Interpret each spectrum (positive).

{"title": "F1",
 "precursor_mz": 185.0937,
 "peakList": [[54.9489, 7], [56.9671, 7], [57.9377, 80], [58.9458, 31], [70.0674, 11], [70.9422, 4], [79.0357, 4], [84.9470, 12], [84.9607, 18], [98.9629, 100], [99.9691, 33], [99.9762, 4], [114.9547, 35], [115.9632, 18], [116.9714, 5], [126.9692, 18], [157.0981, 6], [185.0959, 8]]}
Likely inorganic or metal-containing ion. Estimated probability 0.80. tR 31.4 min.

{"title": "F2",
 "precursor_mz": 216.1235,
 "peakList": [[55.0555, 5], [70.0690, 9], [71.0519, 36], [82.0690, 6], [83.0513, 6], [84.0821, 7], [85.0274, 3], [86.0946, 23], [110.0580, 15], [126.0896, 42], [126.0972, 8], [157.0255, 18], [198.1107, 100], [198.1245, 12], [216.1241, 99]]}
Best ion formula, uncertain: C10H18NO4+. The call may need more than this one scan. tR 31.4 min.

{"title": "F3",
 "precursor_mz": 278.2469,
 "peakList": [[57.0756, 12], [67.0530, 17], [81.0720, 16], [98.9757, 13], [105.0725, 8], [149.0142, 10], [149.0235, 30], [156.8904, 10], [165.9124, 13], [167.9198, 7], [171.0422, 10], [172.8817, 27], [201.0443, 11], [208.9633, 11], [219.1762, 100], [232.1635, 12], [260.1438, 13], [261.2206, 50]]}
Best ion formula, uncertain: C18H32NO+. tR 31.5 min.

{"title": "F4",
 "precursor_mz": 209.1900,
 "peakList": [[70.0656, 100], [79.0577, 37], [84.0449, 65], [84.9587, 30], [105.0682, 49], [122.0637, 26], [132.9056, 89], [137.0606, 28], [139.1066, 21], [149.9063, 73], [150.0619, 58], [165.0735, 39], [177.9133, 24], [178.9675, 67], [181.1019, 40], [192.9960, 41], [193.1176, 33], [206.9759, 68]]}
Not annotated. tR 31.5 min.

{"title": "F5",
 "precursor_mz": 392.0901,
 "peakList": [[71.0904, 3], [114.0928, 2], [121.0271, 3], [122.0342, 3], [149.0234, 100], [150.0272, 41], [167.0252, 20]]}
Formula candidates: C17H18N3O6S+ (score 0.44, explains 88%). tR 30.9 min.

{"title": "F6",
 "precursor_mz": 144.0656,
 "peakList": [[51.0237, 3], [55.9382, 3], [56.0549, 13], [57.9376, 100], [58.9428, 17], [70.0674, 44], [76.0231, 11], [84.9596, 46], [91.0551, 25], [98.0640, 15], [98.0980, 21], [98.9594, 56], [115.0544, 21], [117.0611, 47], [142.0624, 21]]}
Best ion formula, uncertain: C6H10NO3+. The call may need more than this one scan. Much of the strong signal is not assigned to this ion. tR 31.1 min.

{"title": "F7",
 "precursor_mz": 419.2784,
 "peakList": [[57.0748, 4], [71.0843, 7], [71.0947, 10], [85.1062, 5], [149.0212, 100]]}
Best ion formula, uncertain: C23H40NaO5+. This ion alone may not settle the call. Estimated probability 0.77. tR 31.8 min.
Peak assignments: 149.0212: C6H6NaO3+

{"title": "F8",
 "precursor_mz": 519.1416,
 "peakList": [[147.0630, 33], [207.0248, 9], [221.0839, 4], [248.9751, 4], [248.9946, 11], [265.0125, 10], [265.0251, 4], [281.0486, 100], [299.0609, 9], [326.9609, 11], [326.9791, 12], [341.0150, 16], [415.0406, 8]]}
Likely siloxane background ion. Estimated probability 0.95. tR 31.1 min.

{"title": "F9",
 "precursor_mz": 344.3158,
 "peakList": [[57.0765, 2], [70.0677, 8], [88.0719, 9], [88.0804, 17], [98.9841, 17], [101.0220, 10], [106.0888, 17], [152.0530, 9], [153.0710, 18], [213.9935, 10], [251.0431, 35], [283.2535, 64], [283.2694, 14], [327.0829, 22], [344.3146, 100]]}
Best ion formula, uncertain: C20H42NO3+. Much of the strong signal is not assigned to this ion. tR 30.9 min.

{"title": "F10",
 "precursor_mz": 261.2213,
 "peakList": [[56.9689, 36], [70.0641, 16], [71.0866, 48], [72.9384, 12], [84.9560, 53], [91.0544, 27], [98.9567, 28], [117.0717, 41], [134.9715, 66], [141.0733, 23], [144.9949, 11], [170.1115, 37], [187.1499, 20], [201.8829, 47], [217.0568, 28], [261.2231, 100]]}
Fragments with one fitting formula: 91.0544 C7H7+, 71.0866 C5H11+. tR 31.6 min.

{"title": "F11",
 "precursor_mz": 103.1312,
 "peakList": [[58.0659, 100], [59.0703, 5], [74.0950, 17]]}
Likely Triethylamine, CCN(CC)CC (C6H15N, [M+H]+). What was isolated is the M+1 isotope of that ion. Estimated probability 0.76. tR 31.4 min.

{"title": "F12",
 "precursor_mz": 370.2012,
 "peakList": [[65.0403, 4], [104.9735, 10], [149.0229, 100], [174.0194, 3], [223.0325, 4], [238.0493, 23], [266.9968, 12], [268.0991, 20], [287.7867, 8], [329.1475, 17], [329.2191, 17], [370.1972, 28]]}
Best ion formula, uncertain: C22H28NO4+. Estimated probability 0.75. tR 31.5 min.
Peak assignments: 268.0991: C16H14NO3+; 149.0229: C8H5O3+

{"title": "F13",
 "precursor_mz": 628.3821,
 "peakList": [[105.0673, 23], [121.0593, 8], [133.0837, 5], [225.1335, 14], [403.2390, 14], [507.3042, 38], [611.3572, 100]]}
Precursor loses NH3 to 611.3572. tR 31.0 min.

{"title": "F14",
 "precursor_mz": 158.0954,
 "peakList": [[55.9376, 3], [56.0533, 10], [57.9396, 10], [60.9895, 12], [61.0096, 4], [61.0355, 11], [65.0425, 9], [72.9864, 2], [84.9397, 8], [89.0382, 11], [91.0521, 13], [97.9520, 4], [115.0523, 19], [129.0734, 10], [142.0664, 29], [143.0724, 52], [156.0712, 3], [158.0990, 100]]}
Fragments with one fitting formula: 89.0382 C7H5+. tR 31.4 min.

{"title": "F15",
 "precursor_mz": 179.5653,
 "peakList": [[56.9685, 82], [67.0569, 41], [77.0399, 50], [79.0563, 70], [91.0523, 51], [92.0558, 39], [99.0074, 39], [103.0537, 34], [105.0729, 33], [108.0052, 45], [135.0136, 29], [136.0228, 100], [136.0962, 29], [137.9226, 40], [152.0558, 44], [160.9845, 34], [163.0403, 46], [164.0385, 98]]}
Not annotated. tR 30.9 min.

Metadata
Source given for the study: vinegar
Mass spectrometer: Agilent 5977B,  TripleTOF5600
Material: commercial vinegar
Study: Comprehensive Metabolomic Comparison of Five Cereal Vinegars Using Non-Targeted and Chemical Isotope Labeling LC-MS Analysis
